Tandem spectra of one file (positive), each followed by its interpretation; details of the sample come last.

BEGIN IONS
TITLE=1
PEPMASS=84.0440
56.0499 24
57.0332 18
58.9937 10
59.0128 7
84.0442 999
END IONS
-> Losses from the precursor: HCN to 57.0332, CO to 56.0499. Ion formula probably C4H6NO+. Possibly formed in the source. Estimated probability 0.71. Retention time: 1.6 min.

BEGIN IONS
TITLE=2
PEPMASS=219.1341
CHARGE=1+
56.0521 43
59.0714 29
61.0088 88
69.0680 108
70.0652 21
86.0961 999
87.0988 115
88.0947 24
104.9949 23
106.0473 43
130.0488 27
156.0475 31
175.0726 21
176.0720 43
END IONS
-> Ion formula probably C9H19N2O4+. The call may need more than this one scan. Estimated probability 0.67. Retention time: 2.3 min.
Ranked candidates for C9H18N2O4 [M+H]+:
  isoleucylserine, CCC(C)C(N)C(=O)NC(CO)C(=O)O (0.11)
  none of these (0.89)

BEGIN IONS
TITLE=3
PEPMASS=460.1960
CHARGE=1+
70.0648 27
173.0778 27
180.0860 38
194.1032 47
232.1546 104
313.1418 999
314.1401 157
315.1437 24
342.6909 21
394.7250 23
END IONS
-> Likely 5-methyltetrahydrofolic acid, CN1c2c(nc(N)[nH]c2=O)NCC1CNc1ccc(C(=O)NC(CCC(=O)O)C(=O)O)cc1 or a close isomer (C20H25N7O6, [M+H]+). Estimated probability 0.88. Retention time: 6.8 min.
Ranked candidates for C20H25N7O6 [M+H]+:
  5-methyltetrahydrofolic acid, CN1c2c(nc(N)[nH]c2=O)NCC1CNc1ccc(C(=O)NC(CCC(=O)O)C(=O)O)cc1 (0.46)
  Nc1nc2c(c(=O)[nH]1)NC(CCNc1ccc(C(=O)NC(CCC(=O)O)C(=O)O)cc1)CN2 (0.20)
  none of these (0.34)

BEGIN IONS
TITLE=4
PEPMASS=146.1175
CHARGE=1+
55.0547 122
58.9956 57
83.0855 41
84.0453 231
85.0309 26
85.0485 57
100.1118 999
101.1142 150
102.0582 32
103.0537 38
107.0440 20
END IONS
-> Losses from the precursor: CH2O2 to 100.1118, C3H9NO2 to 55.0547. Small ions: 100.1118 C6H14N+, 55.0547 C4H7+. Ranked ion formulas (unconfirmed): C7H16NO2+ (42% of fragment height). Top candidate: [M+H]+ of C7H15NO2. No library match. Retention time: 6.8 min.

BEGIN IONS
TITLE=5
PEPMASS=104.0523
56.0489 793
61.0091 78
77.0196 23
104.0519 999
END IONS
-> Losses from the precursor: CH4S to 56.0489. Likely formula C4H9NS ([M+H]+, ion C4H10NS+). A better scan would help confirm this. Estimated probability 0.87. Retention time: 7.5 min.
Ranked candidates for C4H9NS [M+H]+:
  CSCCC=N (in silico) (0.15)
  1-(methylsulfanylmethyl)aziridine, CSCN1CC1 (0.09)
  N-(methylsulfanylmethyl)ethenamine, C=CNCSC (0.05)
  none of these (0.71)

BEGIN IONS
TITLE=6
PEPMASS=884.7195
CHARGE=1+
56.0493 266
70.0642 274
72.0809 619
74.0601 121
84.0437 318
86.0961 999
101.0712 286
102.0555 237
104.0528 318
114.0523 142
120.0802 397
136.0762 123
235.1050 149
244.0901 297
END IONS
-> Small ions: 120.0802 C8H10N+, 86.0961 C5H12N+, 72.0809 C4H10N+. Often a marker: 120.0802 (phenylalanine immonium), 86.0961 (leucine or isoleucine immonium); isomers are possible. No formula scored well. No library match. Retention time: 12.5 min.

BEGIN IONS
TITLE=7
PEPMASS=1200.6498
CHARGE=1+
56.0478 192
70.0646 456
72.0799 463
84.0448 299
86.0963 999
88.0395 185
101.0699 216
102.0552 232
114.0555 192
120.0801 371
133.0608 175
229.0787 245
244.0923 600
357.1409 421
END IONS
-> Small ions: 86.0963 C5H12N+, 72.0799 C4H10N+, 70.0646 C4H8N+. Often a marker: 86.0963 (leucine or isoleucine immonium), 70.0646 (proline immonium); isomers are possible. No formula scored well. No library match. Retention time: 12.6 min.

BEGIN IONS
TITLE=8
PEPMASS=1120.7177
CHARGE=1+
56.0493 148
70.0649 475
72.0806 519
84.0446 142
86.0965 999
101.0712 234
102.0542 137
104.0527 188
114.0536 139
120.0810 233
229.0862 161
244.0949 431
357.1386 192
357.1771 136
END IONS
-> Small ions: 86.0965 C5H12N+, 72.0806 C4H10N+, 70.0649 C4H8N+. Often a marker: 86.0965 (leucine or isoleucine immonium), 70.0649 (proline immonium); isomers are possible. No formula scored well. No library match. Retention time: 12.6 min.

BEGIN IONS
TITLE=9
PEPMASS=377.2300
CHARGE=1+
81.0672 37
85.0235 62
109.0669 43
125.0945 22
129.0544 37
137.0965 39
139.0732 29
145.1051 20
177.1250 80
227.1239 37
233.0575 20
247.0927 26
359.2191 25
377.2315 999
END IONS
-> Losses from the precursor: H2O to 359.2191. Ion formula probably C20H34NaO5+. Estimated probability 0.56. Retention time: 13.8 min.

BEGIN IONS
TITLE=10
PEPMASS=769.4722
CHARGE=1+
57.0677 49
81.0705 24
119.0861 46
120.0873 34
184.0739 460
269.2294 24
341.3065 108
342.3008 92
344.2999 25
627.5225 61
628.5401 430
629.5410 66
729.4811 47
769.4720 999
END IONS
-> Small ions: 119.0861 C9H11+, 81.0705 C6H9+. No formula scored well. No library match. Retention time: 15.1 min.

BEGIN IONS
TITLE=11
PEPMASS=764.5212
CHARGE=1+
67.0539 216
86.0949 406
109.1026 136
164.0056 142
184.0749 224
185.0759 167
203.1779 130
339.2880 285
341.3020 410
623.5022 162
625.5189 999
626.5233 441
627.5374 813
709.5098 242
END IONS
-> Losses from the precursor: C2H8NO4P to 623.5022. Ion formula probably C43H75NO8P+. Retention time: 16.4 min.

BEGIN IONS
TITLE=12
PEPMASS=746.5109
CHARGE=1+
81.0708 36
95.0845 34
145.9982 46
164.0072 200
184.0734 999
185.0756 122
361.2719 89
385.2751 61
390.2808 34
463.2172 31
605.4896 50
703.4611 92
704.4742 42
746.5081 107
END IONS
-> Ion formula probably C41H74NNaO7P+. Likely class: Glycerophospholipids. Estimated probability 0.72. Retention time: 16.4 min.

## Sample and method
Organism or sample type: Homo sapiens
Instrument: 6545 Q-TOF LC/MS
Run details: material: lung cancer cell lysate; strain: A549
Data set: Metabolomics Workbench ST001610 - GNPS Control (DMSO 0.1%; v/v) and 10 uM DRB18 treated A549 lung cancer cells in vitro for 48 hours
Tags: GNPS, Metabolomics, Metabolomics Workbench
